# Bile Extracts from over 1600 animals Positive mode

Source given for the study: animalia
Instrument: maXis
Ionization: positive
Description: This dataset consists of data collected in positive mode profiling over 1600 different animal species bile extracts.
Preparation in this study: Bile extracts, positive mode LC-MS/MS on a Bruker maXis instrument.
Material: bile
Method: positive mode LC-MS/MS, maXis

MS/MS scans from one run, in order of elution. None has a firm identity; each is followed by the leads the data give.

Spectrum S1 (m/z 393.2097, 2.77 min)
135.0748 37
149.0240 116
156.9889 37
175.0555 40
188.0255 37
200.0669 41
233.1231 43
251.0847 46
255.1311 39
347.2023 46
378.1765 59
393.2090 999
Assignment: Ion formula probably C16H34NaO9+. Another ion of the same compound would help confirm this.

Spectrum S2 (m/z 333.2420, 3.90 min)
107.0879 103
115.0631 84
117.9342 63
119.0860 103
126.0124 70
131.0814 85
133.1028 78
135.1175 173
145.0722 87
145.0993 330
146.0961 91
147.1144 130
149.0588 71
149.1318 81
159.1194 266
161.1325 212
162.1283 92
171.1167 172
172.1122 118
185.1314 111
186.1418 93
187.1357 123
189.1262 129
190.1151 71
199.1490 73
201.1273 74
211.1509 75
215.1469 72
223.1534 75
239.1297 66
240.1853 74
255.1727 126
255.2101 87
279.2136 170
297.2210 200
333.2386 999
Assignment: Precursor loses 2 H2O to 297.2210, 3 H2O to 279.2136. Low-mass fragments fit 135.1175 C10H15+, 133.1028 C10H13+, 119.0860 C9H11+. No formula scored well. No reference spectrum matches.

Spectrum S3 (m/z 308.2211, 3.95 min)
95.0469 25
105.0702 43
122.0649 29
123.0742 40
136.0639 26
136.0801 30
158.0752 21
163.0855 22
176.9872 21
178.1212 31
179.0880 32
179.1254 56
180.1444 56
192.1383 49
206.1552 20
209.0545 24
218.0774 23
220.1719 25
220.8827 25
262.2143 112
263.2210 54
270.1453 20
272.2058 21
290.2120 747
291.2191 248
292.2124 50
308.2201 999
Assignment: Likely formula C18H29NO3 ([M+H]+, ion C18H30NO3+). A better scan would help confirm this. (p = 0.71).
Possible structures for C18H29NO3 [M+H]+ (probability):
- O=C(O)CC1(CN2CC3(CCCCC3)CC2=O)CCCCC1, p=0.25
- not listed, p=0.75
Annotated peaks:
- 105.0702 C8H9+
- 192.1383 C12H18NO+
- 290.2120 C18H28NO2+
- 308.2201 precursor

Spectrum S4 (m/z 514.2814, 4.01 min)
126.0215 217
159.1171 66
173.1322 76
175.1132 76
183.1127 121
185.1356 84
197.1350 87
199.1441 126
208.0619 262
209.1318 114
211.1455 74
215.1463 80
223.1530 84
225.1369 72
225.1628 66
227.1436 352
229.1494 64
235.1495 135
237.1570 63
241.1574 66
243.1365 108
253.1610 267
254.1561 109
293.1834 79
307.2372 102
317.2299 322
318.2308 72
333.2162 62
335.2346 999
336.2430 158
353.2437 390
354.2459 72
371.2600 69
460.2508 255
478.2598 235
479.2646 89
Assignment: Ion formula C26H44NO7S+; adduct and structure open. Likely class: Steroids and steroid derivatives. (p = 1.00).
Annotated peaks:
- 126.0215 C2H8NO3S+
- 159.1171 C12H15+
- 173.1322 C13H17+
- 175.1132 C12H15O+
- 185.1356 C11H21S+
- 197.1350 C12H21S+
- 208.0619 C10H10NO4+
- 209.1318 C16H17+
- 215.1463 C12H23OS+
- 225.1628 C17H21+
- 227.1436 C16H19O+
- 235.1495 C18H19+
- 241.1574 C17H21O+
- 460.2508 C26H38NO4S+
- 478.2598 C26H40NO5S+

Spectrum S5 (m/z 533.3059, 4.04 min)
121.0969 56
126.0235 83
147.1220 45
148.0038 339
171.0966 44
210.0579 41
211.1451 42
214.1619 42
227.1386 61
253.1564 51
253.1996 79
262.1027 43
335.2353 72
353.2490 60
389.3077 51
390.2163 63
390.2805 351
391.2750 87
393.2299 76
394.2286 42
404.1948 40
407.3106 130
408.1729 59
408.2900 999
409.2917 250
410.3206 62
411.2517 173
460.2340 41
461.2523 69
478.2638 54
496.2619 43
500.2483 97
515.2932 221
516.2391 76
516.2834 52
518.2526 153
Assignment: Low-mass fragments fit 121.0969 C4H13N2O2+. Tentative formulas, best first: C29H45N2O5S+ 0.13. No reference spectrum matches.

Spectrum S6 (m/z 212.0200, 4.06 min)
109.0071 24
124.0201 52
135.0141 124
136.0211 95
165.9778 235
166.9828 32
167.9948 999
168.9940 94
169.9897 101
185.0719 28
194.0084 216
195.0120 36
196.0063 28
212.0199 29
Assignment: [M+H]+ of C9H9NOS2, probably 2-(1,3-benzothiazol-2-ylsulfanyl)ethanol, OCCSc1nc2ccccc2s1. Likely class: Benzothiazoles. (p = 0.73).
Possible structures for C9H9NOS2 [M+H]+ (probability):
- 2-(1,3-benzothiazol-2-ylsulfanyl)ethanol, OCCSc1nc2ccccc2s1, p=0.73
- 1-(1,3-benzothiazol-2-ylsulfanyl)ethanol, CC(O)Sc1nc2ccccc2s1, p=0.03
- 2-(2,1-benzothiazol-3-ylsulfanyl)ethanol, OCCSc1snc2ccccc12, p=0.03
- not listed, p=0.21
Annotated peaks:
- 136.0211 C7H6NS+
- 165.9778 C7H4NS2+
- 167.9948 C7H6NS2+
- 194.0084 C9H8NS2+
- 212.0199 precursor

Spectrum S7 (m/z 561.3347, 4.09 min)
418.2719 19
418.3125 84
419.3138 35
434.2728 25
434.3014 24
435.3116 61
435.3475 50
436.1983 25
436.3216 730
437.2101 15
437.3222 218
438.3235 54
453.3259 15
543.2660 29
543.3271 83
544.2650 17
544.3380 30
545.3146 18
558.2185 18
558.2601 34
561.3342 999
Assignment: Precursor loses H2O to 543.3271. Tentative formulas, best first: C31H49N2O5S+ 0.19; C27H49N2O10+ 0.09. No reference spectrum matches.

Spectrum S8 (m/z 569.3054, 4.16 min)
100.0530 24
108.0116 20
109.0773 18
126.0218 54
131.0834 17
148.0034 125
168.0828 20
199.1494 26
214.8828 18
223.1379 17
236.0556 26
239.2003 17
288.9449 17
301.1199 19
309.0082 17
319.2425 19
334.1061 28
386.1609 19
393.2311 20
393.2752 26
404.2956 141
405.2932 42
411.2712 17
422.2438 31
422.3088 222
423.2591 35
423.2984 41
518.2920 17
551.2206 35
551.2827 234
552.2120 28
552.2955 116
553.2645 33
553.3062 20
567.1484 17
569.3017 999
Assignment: Precursor loses C6H8O6 to 393.2752. Low-mass fragments fit 109.0773 C6H9N2+. No formula scored well. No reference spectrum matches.

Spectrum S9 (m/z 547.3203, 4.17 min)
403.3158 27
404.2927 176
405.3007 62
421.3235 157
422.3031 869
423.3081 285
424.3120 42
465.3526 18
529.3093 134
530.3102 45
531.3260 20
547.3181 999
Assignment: Precursor loses H2O to 529.3093. Tentative formulas, best first: C26H47N2O10+ 0.31; C30H47N2O5S+ 0.29; C33H43N2O5+ 0.16. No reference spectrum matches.

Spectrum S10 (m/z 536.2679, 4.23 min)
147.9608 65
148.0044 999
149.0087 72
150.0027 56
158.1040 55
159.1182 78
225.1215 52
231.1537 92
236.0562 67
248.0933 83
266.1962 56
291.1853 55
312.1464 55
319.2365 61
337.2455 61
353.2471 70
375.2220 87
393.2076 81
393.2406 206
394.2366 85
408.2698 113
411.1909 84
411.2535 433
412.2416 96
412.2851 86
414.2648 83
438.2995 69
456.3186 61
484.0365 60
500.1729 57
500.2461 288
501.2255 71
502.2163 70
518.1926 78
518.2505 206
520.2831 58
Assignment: Ion formula probably C26H43NNaO7S+. Likely class: Steroids and steroid derivatives. (p = 0.74).
Annotated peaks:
- 159.1182 C12H15+
- 438.2995 C26H41NNaO3+

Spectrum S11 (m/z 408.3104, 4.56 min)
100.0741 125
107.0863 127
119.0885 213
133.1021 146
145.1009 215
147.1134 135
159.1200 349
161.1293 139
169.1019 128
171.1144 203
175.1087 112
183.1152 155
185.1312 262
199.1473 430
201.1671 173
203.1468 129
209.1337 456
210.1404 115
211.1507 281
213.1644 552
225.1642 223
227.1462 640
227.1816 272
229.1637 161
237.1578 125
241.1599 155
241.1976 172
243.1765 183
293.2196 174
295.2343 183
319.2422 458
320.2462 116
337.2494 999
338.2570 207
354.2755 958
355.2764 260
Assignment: Ion formula probably C24H42NO4+. A better scan would help confirm this.

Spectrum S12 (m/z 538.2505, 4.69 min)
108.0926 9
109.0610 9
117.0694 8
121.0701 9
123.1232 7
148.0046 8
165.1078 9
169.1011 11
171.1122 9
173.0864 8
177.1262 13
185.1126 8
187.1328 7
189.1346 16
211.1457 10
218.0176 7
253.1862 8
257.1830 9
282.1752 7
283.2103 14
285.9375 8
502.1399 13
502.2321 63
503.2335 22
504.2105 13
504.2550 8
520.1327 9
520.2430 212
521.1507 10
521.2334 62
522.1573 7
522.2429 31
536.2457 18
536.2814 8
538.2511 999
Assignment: Precursor loses H2O to 520.2430, 2 H2O to 502.2321. No formula scored well. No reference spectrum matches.

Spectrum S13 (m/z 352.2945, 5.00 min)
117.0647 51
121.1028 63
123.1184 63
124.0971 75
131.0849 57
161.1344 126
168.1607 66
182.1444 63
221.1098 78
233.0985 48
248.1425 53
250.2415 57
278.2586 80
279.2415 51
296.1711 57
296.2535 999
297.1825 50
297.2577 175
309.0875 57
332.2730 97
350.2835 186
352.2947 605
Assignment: Low-mass fragments fit 123.1184 C9H15+, 121.1028 C9H13+. No formula scored well. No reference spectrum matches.

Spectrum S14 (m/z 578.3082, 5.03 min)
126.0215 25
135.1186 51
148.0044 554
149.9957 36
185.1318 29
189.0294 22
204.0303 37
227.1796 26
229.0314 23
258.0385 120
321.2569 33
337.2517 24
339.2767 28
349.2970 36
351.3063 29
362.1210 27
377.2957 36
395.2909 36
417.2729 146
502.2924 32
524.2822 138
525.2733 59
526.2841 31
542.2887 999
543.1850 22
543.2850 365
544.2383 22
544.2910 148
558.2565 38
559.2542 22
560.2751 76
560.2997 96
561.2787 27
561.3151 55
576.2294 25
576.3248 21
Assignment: Likely formula C29H49NO7S ([M+Na]+, ion C29H49NNaO7S+). Likely class: Steroids and steroid derivatives. (p = 0.90).
Annotated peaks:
- 135.1186 C10H15+
- 560.2997 C29H47NNaO6S+

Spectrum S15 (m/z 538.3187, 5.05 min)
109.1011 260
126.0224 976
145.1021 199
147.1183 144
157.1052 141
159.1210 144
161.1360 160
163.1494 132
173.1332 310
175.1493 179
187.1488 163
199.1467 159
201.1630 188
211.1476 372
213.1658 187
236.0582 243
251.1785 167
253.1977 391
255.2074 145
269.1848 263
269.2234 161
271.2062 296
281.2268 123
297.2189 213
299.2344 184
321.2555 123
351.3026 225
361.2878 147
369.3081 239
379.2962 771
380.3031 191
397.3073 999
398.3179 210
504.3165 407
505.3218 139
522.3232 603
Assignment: Ion formula probably C29H48NO6S+. Another ion of the same compound would help confirm this. (p = 0.85).
Annotated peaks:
- 109.1011 C8H13+
- 126.0224 C2H8NO3S+
- 145.1021 C11H13+
- 147.1183 C11H15+
- 157.1052 C9H17S+
- 159.1210 C9H19S+
- 161.1360 C9H21S+
- 163.1494 C12H19+
- 173.1332 C13H17+
- 175.1493 C13H19+
- 187.1488 C14H19+
- 201.1630 C15H21+
- 211.1476 C16H19+
- 213.1658 C16H21+
- 236.0582 C8H14NO5S+
- 251.1785 C19H23+
- 271.2062 C19H27O+
- 281.2268 C21H29+
- 351.3026 C26H39+
- 361.2878 C27H37+
- 380.3031 C19H42NO6+
